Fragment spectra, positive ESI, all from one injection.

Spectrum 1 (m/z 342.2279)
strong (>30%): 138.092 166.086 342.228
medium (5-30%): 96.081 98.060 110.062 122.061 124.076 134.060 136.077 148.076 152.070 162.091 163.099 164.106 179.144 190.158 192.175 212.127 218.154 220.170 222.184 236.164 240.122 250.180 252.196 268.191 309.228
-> Best ion formula, uncertain: C18H32NO5+. Retention time: 562 s.
Annotated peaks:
- m/z 342.228 precursor
- m/z 268.191 C15H26NO3+
- m/z 252.196 C15H26NO2+
- m/z 250.180 C15H24NO2+
- m/z 220.170 C14H22NO+
- m/z 192.175 C13H22N+
- m/z 166.086 C9H12NO2+
- m/z 164.106 C10H14NO+
- m/z 163.099 C10H13NO+•
- m/z 162.091 C10H12NO+
- m/z 152.070 C8H10NO2+
- m/z 148.076 C9H10NO+
- m/z 138.092 C8H12NO+
- m/z 136.077 C8H10NO+
- m/z 134.060 C8H8NO+
- m/z 124.076 C7H10NO+
- m/z 122.061 C7H8NO+
- m/z 98.060 C5H8NO+
- m/z 96.081 C6H10N+

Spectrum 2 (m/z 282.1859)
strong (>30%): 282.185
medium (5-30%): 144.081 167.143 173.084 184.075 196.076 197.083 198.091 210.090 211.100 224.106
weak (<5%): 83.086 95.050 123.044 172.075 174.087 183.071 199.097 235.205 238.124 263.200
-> Formula candidates: C19H24NO+ (54% of fragment height). The first would be C19H23NO as [M+H]+. Under C19H24NO+: fragment formulas: 224.106 C15H14NO+, 198.091 C13H12NO+, 196.076 C13H10NO+, 184.075 C12H10NO+, 172.075 C11H10NO+, 167.143 C11H19O+, 144.081 C10H10N+, 95.050 C6H7O+, 83.086 C6H11+. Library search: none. Retention time: 631 s.

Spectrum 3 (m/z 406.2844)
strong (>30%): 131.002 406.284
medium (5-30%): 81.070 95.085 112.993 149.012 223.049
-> Low-mass fragments fit 95.085 C7H11+, 81.070 C6H9+. No formula scored well. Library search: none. Retention time: 845 s.

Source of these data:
Species: Burkholderia
Mass spectrometer: impact
Extract: ethyl acetate
Strain: Burkholderia multivorans CF-1
Time: 24 h
Medium: LB
Title: Burkholderia trimethoprim LB
